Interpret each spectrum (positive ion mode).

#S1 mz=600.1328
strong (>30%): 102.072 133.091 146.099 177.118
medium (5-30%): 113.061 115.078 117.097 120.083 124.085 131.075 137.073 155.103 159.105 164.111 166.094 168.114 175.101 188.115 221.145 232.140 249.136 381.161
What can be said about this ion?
Unknown. Observed at 355 s.

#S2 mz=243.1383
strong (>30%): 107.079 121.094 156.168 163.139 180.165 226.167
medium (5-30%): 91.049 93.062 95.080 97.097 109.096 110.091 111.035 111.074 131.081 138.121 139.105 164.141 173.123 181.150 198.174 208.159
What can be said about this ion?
Unassigned. Observed at 360 s.

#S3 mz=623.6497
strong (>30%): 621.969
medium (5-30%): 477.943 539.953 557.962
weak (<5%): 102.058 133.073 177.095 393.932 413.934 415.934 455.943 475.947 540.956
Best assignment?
Reads as inorganic or metal-containing ion. (p = 0.80). Observed at 337 s.

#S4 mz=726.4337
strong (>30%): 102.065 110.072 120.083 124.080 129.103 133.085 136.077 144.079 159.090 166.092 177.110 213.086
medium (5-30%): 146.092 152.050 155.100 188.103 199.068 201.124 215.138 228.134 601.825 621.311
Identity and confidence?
By mass alone: 136.077 C8H10NO+, 102.065 C3H8N3O+. Often a marker: 136.077 (tyrosine immonium); isomers are possible. Observed at 349 s.

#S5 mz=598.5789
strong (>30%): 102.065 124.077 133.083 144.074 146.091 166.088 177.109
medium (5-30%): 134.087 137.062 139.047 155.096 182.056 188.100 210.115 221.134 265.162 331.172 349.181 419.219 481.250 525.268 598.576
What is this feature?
By mass alone: 146.091 C5H12N3O2+, 102.065 C3H8N3O+. Observed at 353 s.

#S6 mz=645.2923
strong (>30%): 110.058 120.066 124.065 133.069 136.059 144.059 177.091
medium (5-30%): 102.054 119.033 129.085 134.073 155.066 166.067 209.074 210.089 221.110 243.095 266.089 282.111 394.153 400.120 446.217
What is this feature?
By mass alone: 120.066 C4H10NO3+, 102.054 C4H8NO2+. Observed at 340 s.

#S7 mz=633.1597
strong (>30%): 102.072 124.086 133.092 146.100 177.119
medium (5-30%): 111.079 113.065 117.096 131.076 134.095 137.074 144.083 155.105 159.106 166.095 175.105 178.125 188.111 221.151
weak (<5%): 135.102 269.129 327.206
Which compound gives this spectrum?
Candidate ion formulas, none certain: C29H28F3N4O7S+ 0.12. Observed at 359 s.

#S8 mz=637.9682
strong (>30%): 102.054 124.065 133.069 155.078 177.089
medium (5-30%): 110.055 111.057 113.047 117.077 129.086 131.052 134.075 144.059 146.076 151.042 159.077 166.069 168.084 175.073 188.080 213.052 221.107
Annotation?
By mass alone: 111.057 C5H7N2O+, 102.054 C4H8NO2+. Observed at 339 s.

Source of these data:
Species: Homo sapiens
Instrument: maXis
Preparation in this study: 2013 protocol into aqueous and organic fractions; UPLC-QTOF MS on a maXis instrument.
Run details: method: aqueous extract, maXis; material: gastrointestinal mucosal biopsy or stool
Study: Human dataset
